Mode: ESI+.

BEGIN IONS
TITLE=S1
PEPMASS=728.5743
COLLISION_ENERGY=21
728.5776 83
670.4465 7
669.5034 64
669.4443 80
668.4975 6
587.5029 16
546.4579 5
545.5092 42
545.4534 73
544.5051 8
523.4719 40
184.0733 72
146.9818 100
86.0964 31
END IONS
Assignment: Best ion formula, uncertain: C39H81N2NaO6P+. The selected precursor is its M+1 isotope peak. The spectrum may be mixed. RT 7.0 min.

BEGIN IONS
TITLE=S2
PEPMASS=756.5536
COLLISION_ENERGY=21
756.5531 81 C42H79NO8P+ precursor
184.0732 100 C5H15NO4P+
END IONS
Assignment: C42H79NO8P+; most likely C42H78NO8P as [M+H]+. No structure assigned. Class: Glycerophospholipids. Estimated probability 0.88. RT 7.0 min.

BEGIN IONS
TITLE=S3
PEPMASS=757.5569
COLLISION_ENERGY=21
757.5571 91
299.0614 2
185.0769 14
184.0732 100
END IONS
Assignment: Probably PC 34:3, C42H78NO8P, as [M+H]+. The selected precursor is its M+1 isotope peak. Estimated probability 0.79. RT 6.8 min.

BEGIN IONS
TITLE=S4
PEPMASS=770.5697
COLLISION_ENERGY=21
770.5717 53 C43H81NO8P+ precursor
712.4387 3
711.4355 41
629.5475 2
587.4437 3
549.4868 3
184.0732 100 C5H15NO4P+
162.9556 22
86.0964 9 C5H12N+
END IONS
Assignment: Best ion formula, uncertain: C43H81NO8P+. The spectrum may be mixed. RT 7.1 min.

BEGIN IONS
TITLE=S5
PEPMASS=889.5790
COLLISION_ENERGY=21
889.5715 18 C47H86O13P+ precursor
754.5358 26
695.4619 10
630.5530 9
629.5499 100 C41H73O4+
571.4689 9
549.4871 3
341.3052 23 C21H41O3+
283.0191 7
271.2426 2
205.1947 2
203.0854 2
146.9817 4
95.0855 3
END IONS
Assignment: Tentatively the lipid PI 38:3 (C47H85O13P, [M+H]+). Estimated probability 0.61. RT 7.0 min.

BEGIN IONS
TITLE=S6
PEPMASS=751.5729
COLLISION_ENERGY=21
751.5716 100 C41H81N2NaO6P+ precursor
693.4443 9
692.4984 35 C38H72NNaO6P+ (loss of C3H9N)
611.5027 2
569.4552 15
568.5060 40 C36H67NNaO2+ (loss of C5H14NO4P)
566.5259 1
547.4714 3
528.5128 2
184.0733 5
146.9818 10 C2H5NaO4P+
89.1156 2
88.1120 13 C5H14N+
86.0964 6 C5H12N+
END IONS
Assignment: Probably SM 36:2;O2, C41H81N2O6P, as [M+Na]+. Estimated probability 0.88. RT 7.0 min.

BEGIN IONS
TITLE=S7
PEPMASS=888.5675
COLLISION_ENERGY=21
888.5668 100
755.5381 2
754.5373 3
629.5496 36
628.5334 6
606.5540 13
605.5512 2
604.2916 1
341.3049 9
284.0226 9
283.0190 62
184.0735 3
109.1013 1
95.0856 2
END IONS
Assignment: Probably PI 36:1, C45H85O13P, as [M+Na]+. The selected precursor is its M+1 isotope peak. Estimated probability 0.89. RT 7.1 min.

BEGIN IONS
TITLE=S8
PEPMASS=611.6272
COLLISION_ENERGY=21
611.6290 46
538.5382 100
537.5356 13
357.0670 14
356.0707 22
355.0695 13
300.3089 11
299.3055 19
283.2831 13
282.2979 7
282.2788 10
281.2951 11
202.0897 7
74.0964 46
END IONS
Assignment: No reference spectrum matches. No formula scored well. RT 6.7 min.

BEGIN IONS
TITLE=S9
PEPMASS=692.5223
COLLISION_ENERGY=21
692.5215 71 C37H75NO8P+ precursor
184.0732 100 C5H15NO4P+
END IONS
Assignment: C37H75NO8P+; most likely C37H74NO8P as [M+H]+. No structure assigned. Class: Glycerophospholipids. This scan alone may not settle the call. Estimated probability 0.92. RT 6.8 min.

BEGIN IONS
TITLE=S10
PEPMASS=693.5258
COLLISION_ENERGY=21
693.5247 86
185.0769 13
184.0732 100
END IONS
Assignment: Lipid PC 29:0 (C37H74NO8P, [M+H]+); chains and positions are not fixed. The selected precursor is its M+1 isotope peak. Estimated probability 0.92. RT 6.6 min.

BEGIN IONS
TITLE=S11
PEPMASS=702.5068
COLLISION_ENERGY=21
561.4877 4
184.0732 100 C5H15NO4P+
END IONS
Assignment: Tentatively CCCCC=CCCCCCCCC(=O)OC(COC(=O)CCCCCCCC=CCCCCCCCC)COP(=O)(O)OCCNC or a related isomer (C38H72NO8P, [M+H]+). Class: Glycerophospholipids. Estimated probability 0.51. RT 6.9 min.

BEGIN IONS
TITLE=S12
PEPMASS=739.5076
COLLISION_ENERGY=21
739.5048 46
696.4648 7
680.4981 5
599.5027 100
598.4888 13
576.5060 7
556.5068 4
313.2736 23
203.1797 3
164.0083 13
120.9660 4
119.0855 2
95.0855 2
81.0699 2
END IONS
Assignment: Probably PE 34:2, C39H74NO8P, as [M+Na]+. The selected precursor is its M+1 isotope peak. Estimated probability 0.88. RT 7.1 min.

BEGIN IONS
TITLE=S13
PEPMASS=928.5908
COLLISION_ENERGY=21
869.1469 7
724.5462 10 C42H76O9+•
707.4114 9 C35H64O12P+
651.5345 100 C43H71O4+
508.4804 7
461.9260 6
329.1010 7 C18H17O6+
286.9901 28
203.0859 34 C16H11+
154.8042 7
130.0865 7
99.0220 7
END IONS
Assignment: Best ion formula, uncertain: C49H87NO13P+. Estimated probability 0.77. RT 6.5 min.

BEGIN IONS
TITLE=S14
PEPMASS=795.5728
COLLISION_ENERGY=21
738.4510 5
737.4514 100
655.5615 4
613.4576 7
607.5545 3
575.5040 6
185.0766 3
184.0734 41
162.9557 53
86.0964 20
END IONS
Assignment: Composition C45H81NO8P+; not identified further. The selected precursor is its M+1 isotope peak. RT 7.1 min.

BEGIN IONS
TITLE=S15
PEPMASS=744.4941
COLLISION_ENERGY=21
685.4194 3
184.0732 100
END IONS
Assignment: Probably PC 30:0, C38H76NO8P, as [M+K]+. Another ion of the same compound would help confirm this. Estimated probability 0.87. The spectrum may be mixed. RT 6.9 min.

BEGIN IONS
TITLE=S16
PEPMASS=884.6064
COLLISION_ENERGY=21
819.5137 23
785.0513 12
750.5044 44
691.4290 18
684.3163 10
627.5312 22 C39H72NaO4+
626.5227 100 C39H71NaO4+•
625.5184 20 C39H70NaO4+
567.4371 21
343.6931 10
313.2753 12
203.0853 46 C16H11+
137.8296 11
100.1314 12
END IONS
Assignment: Tentatively the lipid Hex2Cer 34:1;O2 (C46H87NO13, [M+Na]+). Another ion of the same compound would help confirm this. Estimated probability 0.62. RT 6.5 min.

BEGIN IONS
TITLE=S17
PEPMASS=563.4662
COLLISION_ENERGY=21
563.4635 84 C35H63O5+ precursor
507.4046 12 C31H55O5+ (loss of C4H8)
293.1750 20 C17H25O4+
265.9346 2
237.1121 100 C13H17O4+
209.1171 43 C12H17O3+
181.0492 3
162.9140 2
83.9795 3
65.0112 2
END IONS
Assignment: Best ion formula, uncertain: C35H63O5+. Estimated probability 0.52. RT 6.6 min.

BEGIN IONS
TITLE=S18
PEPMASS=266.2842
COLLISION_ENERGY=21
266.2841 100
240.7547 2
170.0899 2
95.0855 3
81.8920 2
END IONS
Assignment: Composition C18H36N+; not identified further. RT 6.7 min.

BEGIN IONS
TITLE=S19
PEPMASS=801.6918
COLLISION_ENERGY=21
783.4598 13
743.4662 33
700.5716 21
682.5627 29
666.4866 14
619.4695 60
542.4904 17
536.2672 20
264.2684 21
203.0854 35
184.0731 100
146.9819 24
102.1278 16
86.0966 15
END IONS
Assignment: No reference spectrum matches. No formula scored well. RT 6.8 min.

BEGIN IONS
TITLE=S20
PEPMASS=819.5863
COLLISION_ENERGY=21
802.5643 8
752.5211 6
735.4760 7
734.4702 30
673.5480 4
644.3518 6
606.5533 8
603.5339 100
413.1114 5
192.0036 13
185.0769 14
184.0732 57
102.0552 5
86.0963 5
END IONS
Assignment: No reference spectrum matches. No formula scored well. RT 7.0 min.

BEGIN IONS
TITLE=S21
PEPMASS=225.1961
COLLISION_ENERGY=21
225.1961 100 C13H25N2O+ precursor
203.0851 3
179.1560 1
154.1582 1 C10H20N+ (loss of C3H5NO)
100.1120 5 C6H14N+ (loss of C7H11NO)
END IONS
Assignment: C13H25N2O+; most likely C13H24N2O as [M+H]+. No structure assigned. Estimated probability 0.78. RT 6.9 min.
Chance of each structure for C13H24N2O [M+H]+: Dicyclohexylurea, O=C(NC1CCCCC1)NC1CCCCC1: 36% | none of these: 64%

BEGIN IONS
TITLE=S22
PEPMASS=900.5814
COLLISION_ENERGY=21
900.5803 100 C46H87KNO13+ precursor
448.5112 1
424.1525 1 C22H27KNO5+
308.7263 1
102.1276 3 C6H16N+
END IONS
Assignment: Tentatively the lipid Hex2Cer 34:1;O2 (C46H87NO13, [M+K]+). Another ion of the same compound would help confirm this. Estimated probability 0.60. RT 6.5 min.

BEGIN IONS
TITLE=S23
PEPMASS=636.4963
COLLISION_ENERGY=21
636.4956 100 C34H71NO7P+ precursor
618.4852 9 C34H69NO6P+ (loss of H2O)
565.9529 1
314.6703 1
208.9488 1
203.0849 7
184.0732 34 C5H15NO4P+
160.0482 1
134.0599 1
117.0223 1
104.1069 25 C5H14NO+
90.0088 1
86.0963 2 C5H12N+
END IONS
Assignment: Tentatively the lipid LPC 26:0 (C34H70NO7P, [M+H]+). Estimated probability 0.56. RT 6.9 min.

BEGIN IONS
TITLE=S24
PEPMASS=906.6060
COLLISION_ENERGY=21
771.5082 6
770.5097 20 C42H75O10P+•
754.5339 34
728.5259 5
711.4358 13
695.4614 14 C38H65NO10+•
629.6119 7
629.5495 100 C41H73O4+
571.4691 14
429.0873 9
355.0700 11
341.3059 6 C21H41O3+
146.9816 8
102.1278 14
END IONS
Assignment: C47H89NO13P+; most likely C47H85O13P as [M+NH4]+. No structure assigned. Class: Glycerophospholipids. Estimated probability 0.86. RT 7.0 min.

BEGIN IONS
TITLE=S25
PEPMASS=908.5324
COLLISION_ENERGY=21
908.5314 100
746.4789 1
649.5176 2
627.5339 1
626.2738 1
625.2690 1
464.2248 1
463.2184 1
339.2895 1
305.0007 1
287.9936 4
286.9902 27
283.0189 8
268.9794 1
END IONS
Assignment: Composition C47H81NaO13P+; not identified further. The selected precursor is its M+1 isotope peak. RT 6.7 min.

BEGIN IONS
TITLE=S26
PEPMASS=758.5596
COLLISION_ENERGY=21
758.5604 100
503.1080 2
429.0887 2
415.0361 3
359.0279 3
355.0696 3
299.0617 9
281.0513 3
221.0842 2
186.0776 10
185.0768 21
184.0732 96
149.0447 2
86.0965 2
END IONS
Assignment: Probably PC 34:3, C42H78NO8P, as [M+H]+. The selected precursor is its M+2 isotope peak. Estimated probability 0.78. RT 6.8 min.

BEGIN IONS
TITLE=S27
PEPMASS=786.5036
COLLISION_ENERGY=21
786.5047 100 C43H74NNaO8P+ precursor
743.4630 16 C41H69NaO8P+ (loss of C2H5N)
663.4951 2
645.5436 5
645.4843 36 C41H66NaO4+ (loss of C2H8NO4P)
623.5028 7 C41H67O4+ (loss of C2H7NNaO4P)
601.5180 27
207.9983 5 C3H8NNaO6P+
186.0775 11
185.0768 11
184.0733 74
164.0084 11 C2H8NNaO4P+
120.9661 5
86.0964 2
END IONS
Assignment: Composition C43H74NNaO8P+; not identified further. Class: Glycerophospholipids. This scan alone may not settle the call. Estimated probability 0.95. RT 7.1 min.

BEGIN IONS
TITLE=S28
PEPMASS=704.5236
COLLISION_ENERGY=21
704.5226 4 C38H75NO8P+ precursor
185.0770 11
184.0733 100 C5H15NO4P+
END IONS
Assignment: Best ion formula, uncertain: C38H75NO8P+. Estimated probability 0.59. The spectrum may be mixed. RT 6.9 min.

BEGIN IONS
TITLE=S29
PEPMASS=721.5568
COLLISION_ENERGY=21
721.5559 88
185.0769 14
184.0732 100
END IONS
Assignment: Lipid PC 31:0 (C39H78NO8P, [M+H]+); chains and positions are not fixed. The selected precursor is its M+1 isotope peak. Estimated probability 0.92. RT 7.0 min.

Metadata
Species: Homo sapiens; human cytomegalovirus
Mass spectrometer: Thermo Orbitrap Exploris 240
Treatment: HCMV infection with phosphonoacetic acid
Material: cultured primary fibroblast cells
Strain: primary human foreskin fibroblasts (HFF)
Method: positive mode, reversed phase C18
Time: 72 hours post infection
Dose: 100 ug/mL
Dataset: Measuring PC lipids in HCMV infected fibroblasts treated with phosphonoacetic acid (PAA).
